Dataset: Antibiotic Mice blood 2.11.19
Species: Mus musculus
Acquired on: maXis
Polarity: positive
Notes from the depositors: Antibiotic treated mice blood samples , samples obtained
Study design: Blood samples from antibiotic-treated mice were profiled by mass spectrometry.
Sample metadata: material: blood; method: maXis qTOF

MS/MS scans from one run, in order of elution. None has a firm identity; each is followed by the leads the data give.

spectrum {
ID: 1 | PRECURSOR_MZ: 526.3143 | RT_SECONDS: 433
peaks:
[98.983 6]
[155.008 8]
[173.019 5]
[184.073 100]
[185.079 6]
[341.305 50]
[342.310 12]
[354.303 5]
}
A weak lead: LPS 18:0, C24H48NO9P, [M+H]+.
Assigned peaks: 98.983 H4O4P+; 173.019 C3H10O6P+; 185.079 C9H13O4+; 341.305 C21H41O3+ (C3H8NO6P lost)

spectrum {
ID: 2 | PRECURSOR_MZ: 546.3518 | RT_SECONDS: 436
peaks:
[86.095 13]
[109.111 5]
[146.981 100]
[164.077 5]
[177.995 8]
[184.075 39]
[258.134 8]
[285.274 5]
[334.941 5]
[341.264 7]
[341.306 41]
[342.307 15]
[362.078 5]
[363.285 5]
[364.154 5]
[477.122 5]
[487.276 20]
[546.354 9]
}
Likely the lipid LPC 18:0 (C26H54NO7P, [M+Na]+).
Assigned peaks: 146.981 C2H5NaO4P+; 341.264 C18H38NaO4+; 341.306 C21H41O3+; 363.285 C21H40NaO3+ (C5H14NO4P lost); 487.276 C23H45NaO7P+ (C3H9N lost); 546.354 C26H54NNaO7P+ (precursor)

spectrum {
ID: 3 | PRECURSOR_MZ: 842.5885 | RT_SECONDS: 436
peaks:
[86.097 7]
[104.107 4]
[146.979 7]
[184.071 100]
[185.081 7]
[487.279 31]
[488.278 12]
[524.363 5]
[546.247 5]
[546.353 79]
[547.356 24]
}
Tentative composition C46H85NO10P+.

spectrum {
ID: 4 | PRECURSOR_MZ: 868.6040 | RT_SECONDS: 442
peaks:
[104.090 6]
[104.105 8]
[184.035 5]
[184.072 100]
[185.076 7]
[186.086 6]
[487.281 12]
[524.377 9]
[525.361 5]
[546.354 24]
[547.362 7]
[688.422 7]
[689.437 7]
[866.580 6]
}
Tentative composition C48H87NO10P+. Class: Glycerophospholipids.
Assigned peaks: 487.281 C25H44O7P+; 546.354 C28H53NO7P+; 689.437 C36H66O10P+ (C12H21N lost)

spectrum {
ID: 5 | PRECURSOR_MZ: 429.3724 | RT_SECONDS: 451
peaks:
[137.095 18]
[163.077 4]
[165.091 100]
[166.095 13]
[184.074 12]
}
Tentative composition C29H49O2+. This scan alone may not settle the call.
Assigned peaks: 137.095 C9H13O+; 165.091 C10H13O2+

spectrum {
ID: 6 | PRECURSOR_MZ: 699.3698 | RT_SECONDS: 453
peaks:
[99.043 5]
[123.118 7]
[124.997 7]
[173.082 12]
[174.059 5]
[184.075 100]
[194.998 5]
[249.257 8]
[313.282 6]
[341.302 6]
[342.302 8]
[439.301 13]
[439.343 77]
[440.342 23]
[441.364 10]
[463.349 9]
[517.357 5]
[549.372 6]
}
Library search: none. Formula candidates: C41H49F2N4O4+, score 0.36; C38H50F3N4O5+, score 0.35.

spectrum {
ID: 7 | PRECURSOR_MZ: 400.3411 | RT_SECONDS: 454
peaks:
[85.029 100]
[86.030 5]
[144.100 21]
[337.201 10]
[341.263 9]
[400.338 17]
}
Composition C23H46NO4+; not identified further. Class: Fatty Acyls. This scan alone may not settle the call.
Assigned peaks: 85.029 C4H5O2+; 144.100 C7H14NO2+; 400.338 C23H46NO4+ (precursor)

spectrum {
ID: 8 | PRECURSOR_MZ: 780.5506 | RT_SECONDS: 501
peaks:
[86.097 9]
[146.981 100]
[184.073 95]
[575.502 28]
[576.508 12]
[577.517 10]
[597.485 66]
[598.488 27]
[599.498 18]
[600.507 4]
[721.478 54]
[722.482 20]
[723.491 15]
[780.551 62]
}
Tentative composition C42H80NNaO8P+. Class: Glycerophospholipids.
Assigned peaks: 86.097 C5H12N+; 146.981 C2H5NaO4P+; 721.478 C39H71NaO8P+ (C3H9N lost); 723.491 C39H73NaO8P+ (C3H7N lost); 780.551 C42H80NNaO8P+ (precursor)

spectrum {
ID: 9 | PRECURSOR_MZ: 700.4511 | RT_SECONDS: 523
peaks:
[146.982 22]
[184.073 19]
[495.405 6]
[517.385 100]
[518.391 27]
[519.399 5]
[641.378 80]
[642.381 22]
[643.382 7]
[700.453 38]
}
Likely formula C35H68NO9P ([M+Na]+, ion C35H68NNaO9P+). Class: Glycerophospholipids.
Assigned peaks: 146.982 C2H5NaO4P+; 519.399 C30H56NaO5+ (C5H12NO4P lost); 641.378 C32H59NaO9P+ (C3H9N lost); 700.453 C35H68NNaO9P+ (precursor)

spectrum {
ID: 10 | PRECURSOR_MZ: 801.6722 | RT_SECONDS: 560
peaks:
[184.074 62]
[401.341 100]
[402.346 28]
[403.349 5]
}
Possibly a dimer of the ion at 401.341. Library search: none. Formula: undetermined.

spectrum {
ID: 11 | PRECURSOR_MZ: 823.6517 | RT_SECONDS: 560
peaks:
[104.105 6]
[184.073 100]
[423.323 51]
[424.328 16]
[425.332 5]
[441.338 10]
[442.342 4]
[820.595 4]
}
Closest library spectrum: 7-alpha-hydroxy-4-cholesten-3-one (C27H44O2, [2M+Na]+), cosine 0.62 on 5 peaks; too weak to name it. Formula: undetermined.

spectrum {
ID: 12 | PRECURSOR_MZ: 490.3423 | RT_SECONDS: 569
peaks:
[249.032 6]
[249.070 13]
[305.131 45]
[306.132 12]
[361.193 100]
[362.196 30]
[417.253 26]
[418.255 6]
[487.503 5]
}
Tentative composition C29H49NO3P+. This ion alone may not settle the call.
Assigned peaks: 305.131 C17H22O3P+ (C12H27N lost); 361.193 C21H30O3P+ (C8H19N lost); 417.253 C25H38O3P+ (C4H11N lost)

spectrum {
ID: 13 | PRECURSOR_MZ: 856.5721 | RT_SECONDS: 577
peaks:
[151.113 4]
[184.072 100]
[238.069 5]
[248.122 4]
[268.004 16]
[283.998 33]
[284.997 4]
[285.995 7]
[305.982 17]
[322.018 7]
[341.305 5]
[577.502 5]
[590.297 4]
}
Tentative composition C46H83NO11P+.
Assigned peaks: 238.069 C11H12NO5+; 268.004 C3H11NO11P+; 285.995 C6H9NO10P+; 341.305 C21H41O3+; 577.502 C33H69O7+

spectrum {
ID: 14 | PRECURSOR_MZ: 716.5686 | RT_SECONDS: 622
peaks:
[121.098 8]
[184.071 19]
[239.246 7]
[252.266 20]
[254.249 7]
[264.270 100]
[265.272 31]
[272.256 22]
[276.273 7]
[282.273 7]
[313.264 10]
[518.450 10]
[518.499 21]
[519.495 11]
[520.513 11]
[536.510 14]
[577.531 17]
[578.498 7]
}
Composition C40H78NO9+; not identified further. This scan alone may not settle the call.

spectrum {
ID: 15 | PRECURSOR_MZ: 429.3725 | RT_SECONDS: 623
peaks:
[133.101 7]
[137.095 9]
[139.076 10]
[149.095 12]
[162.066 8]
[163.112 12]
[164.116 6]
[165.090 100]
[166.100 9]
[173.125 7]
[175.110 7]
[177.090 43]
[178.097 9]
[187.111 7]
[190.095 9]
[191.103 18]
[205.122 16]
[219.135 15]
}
Tentative composition C29H49O2+. Class: Prenol lipids.
Ranked candidates for C29H48O2 [M+H]+: C=C(C)CCCC(C)CCCC(C)CCCC1(C)CCc2c(C)c(O)c(C)c(C)c2O1: 0.30; CC(=CCC1=C(C)C(=O)C(C)=C(C)C1=O)CCCC(C)CCCC(C)CCCC(C)C: 0.04; other: 0.66
Assigned peaks: 133.101 C10H13+; 137.095 C9H13O+; 139.076 C8H11O2+; 149.095 C10H13O+; 165.090 C10H13O2+; 175.110 C12H15O+; 177.090 C11H13O2+; 187.111 C13H15O+; 205.122 C13H17O2+

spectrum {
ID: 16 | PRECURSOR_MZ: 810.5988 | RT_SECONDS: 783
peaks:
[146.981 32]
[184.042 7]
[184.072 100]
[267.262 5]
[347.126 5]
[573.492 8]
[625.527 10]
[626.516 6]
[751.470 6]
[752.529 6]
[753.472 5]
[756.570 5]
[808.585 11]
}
Likely formula C46H84NO8P ([M+H]+, ion C46H85NO8P+). Class: Glycerophospholipids.
Assigned peaks: 625.527 C38H74O4P+ (C8H11NO4 lost); 756.570 C46H79NO5P+ (3 H2O lost)

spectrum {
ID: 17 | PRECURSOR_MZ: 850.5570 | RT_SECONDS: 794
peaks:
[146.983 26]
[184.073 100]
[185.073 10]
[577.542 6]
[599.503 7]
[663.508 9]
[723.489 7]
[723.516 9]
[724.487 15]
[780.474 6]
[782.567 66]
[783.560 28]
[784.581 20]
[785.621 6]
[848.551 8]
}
A weak lead: PS 41:6, C47H80NO10P, [M+H]+. This scan alone may not settle the call.
Assigned peaks: 146.983 C4H4O4P+; 599.503 C39H67O4+; 663.508 C40H72O5P+ (C7H9NO5 lost); 724.487 C40H71NO8P+ (C7H10O2 lost); 780.474 C42H71NO10P+ (C5H10 lost)

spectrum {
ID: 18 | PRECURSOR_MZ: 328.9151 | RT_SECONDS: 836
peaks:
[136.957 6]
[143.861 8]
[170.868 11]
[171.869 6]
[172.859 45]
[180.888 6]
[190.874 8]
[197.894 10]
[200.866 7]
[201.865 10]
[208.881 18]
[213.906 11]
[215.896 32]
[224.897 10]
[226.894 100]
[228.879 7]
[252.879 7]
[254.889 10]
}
Likely inorganic or metal-containing ion.
